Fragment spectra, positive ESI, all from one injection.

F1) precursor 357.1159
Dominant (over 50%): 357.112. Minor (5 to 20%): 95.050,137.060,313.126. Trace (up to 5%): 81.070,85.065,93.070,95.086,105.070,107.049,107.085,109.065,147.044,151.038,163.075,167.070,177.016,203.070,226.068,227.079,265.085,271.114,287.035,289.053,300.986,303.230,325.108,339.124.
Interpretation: Mass differences fit CO2 to 313.126. Small ions: 107.085 C8H11+, 105.070 C8H9+, 95.086 C7H11+, 95.050 C6H7O+, 93.070 C7H9+, 85.065 C5H9O+, 81.070 C6H9+. Formula: undetermined. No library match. The spectrum may be mixed. Eluted at 5.5 min. Collision energy 40.

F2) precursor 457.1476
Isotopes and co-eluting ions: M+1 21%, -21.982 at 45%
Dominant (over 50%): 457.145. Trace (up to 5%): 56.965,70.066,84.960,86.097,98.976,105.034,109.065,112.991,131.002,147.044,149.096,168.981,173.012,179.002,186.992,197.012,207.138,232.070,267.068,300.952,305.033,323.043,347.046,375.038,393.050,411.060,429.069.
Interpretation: Small ions: 86.097 C5H12N+, 70.066 C4H8N+. Formula: undetermined. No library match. Eluted at 5.5 min. Collision energy 40.

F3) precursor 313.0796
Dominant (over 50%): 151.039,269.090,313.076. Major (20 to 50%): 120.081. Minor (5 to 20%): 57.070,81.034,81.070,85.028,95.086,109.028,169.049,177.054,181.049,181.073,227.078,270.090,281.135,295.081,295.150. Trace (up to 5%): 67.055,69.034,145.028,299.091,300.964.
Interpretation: Ion formula probably C14H14N2NaO5+. This spectrum alone may not be enough to confirm it. Estimated probability 0.54. The spectrum may be mixed. Eluted at 5.5 min. Collision energy 40.
Peak formulas, by exact mass: 57.070 C4H9+; 67.055 C5H7+; 69.034 C4H5O+; 81.034 C5H5O+; 81.070 C6H9+; 85.028 C4H5O2+; 95.086 C7H11+; 109.028 C6H5O2+; 120.081 C8H10N+ (loss of C6H4NNaO5); 145.028 C9H5O2+ (loss of C5H9N2NaO3); 151.039 C8H7O3+ (loss of C6H7N2NaO2); 169.049 C8H9O4+ (loss of C6H5N2NaO); 177.054 C10H9O3+ (loss of C4H5N2NaO2); 181.073 C10H10N2Na+ (loss of C4H4O5); 269.090 C13H14N2NaO3+ (loss of CO2)
Chance of each structure for C14H14N2O5 [M+Na]+: Malonyltryptophan, O=C(O)CC(=O)NC(Cc1c[nH]c2ccccc12)C(=O)O, p=22%; other, p=78%

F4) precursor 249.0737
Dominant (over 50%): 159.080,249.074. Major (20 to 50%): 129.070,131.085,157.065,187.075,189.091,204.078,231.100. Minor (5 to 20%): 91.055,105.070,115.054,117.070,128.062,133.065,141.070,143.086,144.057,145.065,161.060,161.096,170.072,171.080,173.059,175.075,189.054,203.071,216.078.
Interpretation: Ion formula probably C11H14NaO5+. This ion alone may not settle the call. Estimated probability 0.64. The spectrum may be mixed. Eluted at 5.5 min. Collision energy 40.
Peak formulas, by exact mass: 91.055 C7H7+ (loss of C4H7NaO5); 105.070 C8H9+ (loss of C3H5NaO5); 115.054 C9H7+ (loss of C2H7NaO5); 117.070 C9H9+ (loss of C2H5NaO5); 128.062 C10H8+•; 129.070 C10H9+ (loss of CH5NaO5); 131.085 C10H11+ (loss of CH3NaO5); 133.065 C9H9O+ (loss of C2H5NaO4); 144.057 C10H8O+•; 145.065 C10H9O+ (loss of CH5NaO4); 157.065 C11H9O+ (loss of H5NaO4); 161.060 C10H9O2+ (loss of CH5NaO3); 173.059 C11H9O2+ (loss of H5NaO3); 175.075 C11H11O2+ (loss of H3NaO3); 189.054 C11H9O3+ (loss of H5NaO2); 249.074 C11H14NaO5+ precursor

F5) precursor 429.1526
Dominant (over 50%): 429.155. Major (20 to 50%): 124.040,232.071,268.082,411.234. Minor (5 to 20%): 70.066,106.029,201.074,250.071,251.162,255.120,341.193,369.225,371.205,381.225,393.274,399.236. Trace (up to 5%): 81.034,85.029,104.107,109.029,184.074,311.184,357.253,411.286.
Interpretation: Small ions: 104.107 C5H14NO+, 85.029 C4H5O2+, 81.034 C5H5O+, 70.066 C4H8N+. Formula: undetermined. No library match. The spectrum may be mixed. Eluted at 5.6 min. Collision energy 40.

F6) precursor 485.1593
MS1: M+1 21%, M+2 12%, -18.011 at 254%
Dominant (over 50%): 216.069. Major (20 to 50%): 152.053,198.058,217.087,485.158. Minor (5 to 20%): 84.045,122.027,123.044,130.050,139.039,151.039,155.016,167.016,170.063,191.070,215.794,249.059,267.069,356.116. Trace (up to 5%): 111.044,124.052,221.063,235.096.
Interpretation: Mass differences fit C5H7NO3 to 356.116. Small ions: 130.050 C5H8NO3+, 84.045 C4H6NO+. Candidate ion formulas, none certain: C21H29N2O9S+ (96% of fragment height). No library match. Eluted at 5.5 min. Collision energy 40.

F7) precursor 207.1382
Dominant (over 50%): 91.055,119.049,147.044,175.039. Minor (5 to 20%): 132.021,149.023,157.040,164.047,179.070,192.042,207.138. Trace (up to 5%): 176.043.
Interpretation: Ion formula probably C13H19O2+. The spectrum may be mixed. Eluted at 5.5 min. Collision energy 40.

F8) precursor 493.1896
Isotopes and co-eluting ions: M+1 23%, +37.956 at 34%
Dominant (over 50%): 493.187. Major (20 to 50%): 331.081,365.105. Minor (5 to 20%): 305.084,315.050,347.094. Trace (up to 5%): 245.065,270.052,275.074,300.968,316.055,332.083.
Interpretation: Ion C19H34NaO13+, likely [M+Na]+ of C19H34O13; structure open. Estimated probability 0.73. Eluted at 5.5 min. Collision energy 40.
Peak formulas, by exact mass: 245.065 C8H14NaO7+; 275.074 C9H16NaO8+; 305.084 C10H18NaO9+ (loss of C9H16O4); 347.094 C12H20NaO10+ (loss of C7H14O3); 365.105 C12H22NaO11+ (loss of C7H12O2); 493.187 C19H34NaO13+ precursor

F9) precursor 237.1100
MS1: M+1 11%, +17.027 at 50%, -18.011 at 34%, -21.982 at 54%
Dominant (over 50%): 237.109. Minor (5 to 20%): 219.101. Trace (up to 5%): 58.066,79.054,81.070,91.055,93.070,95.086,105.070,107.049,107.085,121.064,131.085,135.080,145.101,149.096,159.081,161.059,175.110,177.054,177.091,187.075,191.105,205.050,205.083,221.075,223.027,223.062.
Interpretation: Ion C11H18NaO4+, likely [M+Na]+ of C11H18O4; structure open. A better scan would help confirm this. Estimated probability 0.87. Eluted at 5.6 min. Collision energy 40.
Peak formulas, by exact mass: 79.054 C6H7+ (loss of C5H11NaO4); 81.070 C6H9+ (loss of C5H9NaO4); 91.055 C7H7+ (loss of C4H11NaO4); 93.070 C7H9+ (loss of C4H9NaO4); 95.086 C7H11+ (loss of C4H7NaO4); 105.070 C8H9+ (loss of C3H9NaO4); 107.049 C7H7O+ (loss of C4H11NaO3); 107.085 C8H11+ (loss of C3H7NaO4); 121.064 C8H9O+ (loss of C3H9NaO3); 131.085 C10H11+ (loss of CH7NaO4); 135.080 C9H11O+ (loss of C2H7NaO3); 145.101 C11H13+ (loss of H5NaO4); 149.096 C10H13O+ (loss of CH5NaO3); 159.081 C11H11O+ (loss of H7NaO3); 175.110 C10H16NaO+ (loss of CH2O3); 177.091 C11H13O2+ (loss of H5NaO2); 191.105 C10H16NaO2+ (loss of CH2O2); 205.083 C10H14NaO3+ (loss of CH4O); 237.109 C11H18NaO4+ precursor

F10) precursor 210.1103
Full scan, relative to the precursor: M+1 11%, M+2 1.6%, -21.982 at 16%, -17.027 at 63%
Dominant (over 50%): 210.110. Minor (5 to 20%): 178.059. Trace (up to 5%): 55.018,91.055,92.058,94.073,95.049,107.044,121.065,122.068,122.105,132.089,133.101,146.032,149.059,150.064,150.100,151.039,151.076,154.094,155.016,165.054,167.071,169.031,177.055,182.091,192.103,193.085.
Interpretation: Mass differences fit NH3 to 193.085. Small ions: 55.018 C3H3O+. Formula: undetermined. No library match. Eluted at 5.6 min. Collision energy 40.

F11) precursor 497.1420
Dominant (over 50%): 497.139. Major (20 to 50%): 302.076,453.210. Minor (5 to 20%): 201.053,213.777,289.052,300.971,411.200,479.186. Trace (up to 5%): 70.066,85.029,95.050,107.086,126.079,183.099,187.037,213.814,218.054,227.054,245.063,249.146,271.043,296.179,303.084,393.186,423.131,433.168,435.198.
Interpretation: Small ions: 107.086 C8H11+, 95.050 C6H7O+, 85.029 C4H5O2+, 70.066 C4H8N+. Formula: undetermined. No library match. The spectrum may be mixed. Eluted at 5.5 min. Collision energy 40.

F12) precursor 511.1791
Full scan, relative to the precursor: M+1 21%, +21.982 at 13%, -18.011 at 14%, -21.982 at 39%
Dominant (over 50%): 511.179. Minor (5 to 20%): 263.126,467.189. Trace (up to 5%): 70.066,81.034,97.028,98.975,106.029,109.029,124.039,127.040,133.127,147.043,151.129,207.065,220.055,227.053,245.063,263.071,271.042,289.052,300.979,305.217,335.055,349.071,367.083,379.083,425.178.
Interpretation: Mass differences fit CO2 to 467.189. Small ions: 127.040 C6H7O3+, 81.034 C5H5O+, 70.066 C4H8N+. Formula: undetermined. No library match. Eluted at 5.5 min. Collision energy 40.

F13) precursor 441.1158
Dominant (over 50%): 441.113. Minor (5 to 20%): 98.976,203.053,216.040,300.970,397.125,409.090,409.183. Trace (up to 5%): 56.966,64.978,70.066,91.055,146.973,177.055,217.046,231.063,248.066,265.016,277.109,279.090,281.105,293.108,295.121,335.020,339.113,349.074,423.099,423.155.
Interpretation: Mass differences fit CH4O to 409.090. Small ions: 91.055 C7H7+, 70.066 C4H8N+. Formula: undetermined. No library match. The spectrum may be mixed. Eluted at 5.5 min. Collision energy 40.

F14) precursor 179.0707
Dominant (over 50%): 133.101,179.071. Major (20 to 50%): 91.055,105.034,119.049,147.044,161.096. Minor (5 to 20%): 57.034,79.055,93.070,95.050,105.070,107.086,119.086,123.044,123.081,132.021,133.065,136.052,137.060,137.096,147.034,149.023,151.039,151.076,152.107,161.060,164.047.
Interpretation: Ion C10H11O3+, likely [M+H]+ of C10H10O3; structure open. Estimated probability 0.82. The spectrum may be mixed. Eluted at 5.6 min. Collision energy 40.
Peak formulas, by exact mass: 57.034 C3H5O+ (loss of C7H6O2); 79.055 C6H7+ (loss of C4H4O3); 91.055 C7H7+ (loss of C3H4O3); 93.070 C7H9+ (loss of C3H2O3); 95.050 C6H7O+ (loss of C4H4O2); 105.034 C7H5O+ (loss of C3H6O2); 105.070 C8H9+ (loss of C2H2O3); 107.086 C8H11+ (loss of C2O3); 119.049 C8H7O+ (loss of C2H4O2); 123.044 C7H7O2+ (loss of C3H4O); 123.081 C8H11O+ (loss of C2O2); 133.065 C9H9O+ (loss of CH2O2); 136.052 C8H8O2+•; 137.060 C8H9O2+ (loss of C2H2O); 147.044 C9H7O2+ (loss of CH4O); 149.023 C8H5O3+ (loss of C2H6); 151.039 C8H7O3+ (loss of C2H4); 151.076 C9H11O2+ (loss of CO); 161.060 C10H9O2+ (loss of H2O); 164.047 C9H8O3+•; 179.071 C10H11O3+ precursor
Chance of each structure for C10H10O3 [M+H]+: O=C(OCC=CO)c1ccccc1 (in silico), p=10%; Ethyl benzoylformate, CCOC(=O)C(=O)c1ccccc1, p=10%; other, p=80%

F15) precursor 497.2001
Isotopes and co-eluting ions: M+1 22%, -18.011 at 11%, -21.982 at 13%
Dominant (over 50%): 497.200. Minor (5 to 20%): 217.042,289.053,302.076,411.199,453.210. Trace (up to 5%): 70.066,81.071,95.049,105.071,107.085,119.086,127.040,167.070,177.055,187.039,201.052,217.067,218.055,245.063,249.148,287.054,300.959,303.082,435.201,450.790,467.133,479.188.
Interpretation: Ion C22H34NaO11+, likely [M+Na]+ of C22H34O11; structure open. A better scan would help confirm this. Estimated probability 0.88. Eluted at 5.5 min. Collision energy 40.
Peak formulas, by exact mass: 81.071 C6H9+; 95.049 C6H7O+; 105.071 C8H9+; 107.085 C8H11+; 119.086 C9H11+; 127.040 C6H7O3+; 167.070 C9H11O3+; 177.055 C10H9O3+; 187.039 C11H7O3+; 201.052 C10H10NaO3+; 218.055 C10H11NaO4+•; 245.063 C8H14NaO7+; 249.148 C13H22NaO3+; 289.053 C9H14NaO9+; 411.199 C19H32NaO8+ (loss of C3H2O3); 435.201 C21H32NaO8+ (loss of CH2O3); 453.210 C21H34NaO9+ (loss of CO2); 479.188 C22H32NaO10+ (loss of H2O); 497.200 C22H34NaO11+ precursor

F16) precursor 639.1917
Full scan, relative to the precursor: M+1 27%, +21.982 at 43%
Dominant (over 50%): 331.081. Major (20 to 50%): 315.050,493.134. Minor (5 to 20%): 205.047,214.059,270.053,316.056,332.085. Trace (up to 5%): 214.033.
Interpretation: Tentatively Tricin 7-rutinoside, COc1cc(-c2cc(=O)c3c(O)cc(OC4OC(COC5OC(C)C(O)C(O)C5O)C(O)C(O)C4O)cc3o2)cc(OC)c1O or a related isomer (C29H34O16, [M+H]+). Estimated probability 0.53. Eluted at 5.5 min. Collision energy 40.
Peak formulas, by exact mass: 315.050 C16H11O7+; 331.081 C17H15O7+; 493.134 C23H25O12+ (loss of C6H10O4)
Chance of each structure for C29H34O16 [M+H]+: Tricin 7-rutinoside, COc1cc(-c2cc(=O)c3c(O)cc(OC4OC(COC5OC(C)C(O)C(O)C5O)C(O)C(O)C4O)cc3o2)cc(OC)c1O, p=34%; other, p=66%

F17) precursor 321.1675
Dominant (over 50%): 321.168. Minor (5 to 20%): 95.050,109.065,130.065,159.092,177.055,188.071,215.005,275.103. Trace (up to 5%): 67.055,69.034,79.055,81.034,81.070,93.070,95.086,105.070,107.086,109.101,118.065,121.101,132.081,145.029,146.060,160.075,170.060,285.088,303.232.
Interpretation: Ion formula C16H26NaO5+; adduct and structure open. A better scan would help confirm this. The spectrum may be mixed. Eluted at 5.5 min. Collision energy 40.

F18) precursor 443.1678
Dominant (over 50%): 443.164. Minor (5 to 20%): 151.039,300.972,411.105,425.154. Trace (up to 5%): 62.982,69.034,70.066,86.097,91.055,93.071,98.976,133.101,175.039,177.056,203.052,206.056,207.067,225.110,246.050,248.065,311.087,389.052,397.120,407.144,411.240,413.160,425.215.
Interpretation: Small ions: 133.101 C10H13+, 93.071 C7H9+, 91.055 C7H7+, 86.097 C5H12N+, 70.066 C4H8N+, 69.034 C4H5O+. Formula: undetermined. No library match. The spectrum may be mixed. Eluted at 5.6 min. Collision energy 40.

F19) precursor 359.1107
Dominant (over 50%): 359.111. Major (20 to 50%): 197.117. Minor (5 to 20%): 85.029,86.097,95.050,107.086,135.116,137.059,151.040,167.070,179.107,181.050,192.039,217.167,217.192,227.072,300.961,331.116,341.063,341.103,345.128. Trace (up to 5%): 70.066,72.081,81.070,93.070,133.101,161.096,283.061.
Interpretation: Mass differences fit CO to 331.116. Small ions: 135.116 C10H15+, 133.101 C10H13+, 107.086 C8H11+, 95.050 C6H7O+, 93.070 C7H9+, 86.097 C5H12N+, 85.029 C4H5O2+, 81.070 C6H9+, 72.081 C4H10N+, 70.066 C4H8N+. Formula: undetermined. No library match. The spectrum may be mixed. Eluted at 5.5 min. Collision energy 40.

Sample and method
Species: Triticum aestivum
Instrument: Thermo Q Exactive HF-X Orbitrap
This injection: material: grain; extract: 80% methanol; method: positive polarity, C18; strain: Zhengmai 7698; sample source: wheat grains; chromatography: Reversed phase; Thermo Hypersil GOLD C18 (100 x 2.1mm, 1.9um)
Data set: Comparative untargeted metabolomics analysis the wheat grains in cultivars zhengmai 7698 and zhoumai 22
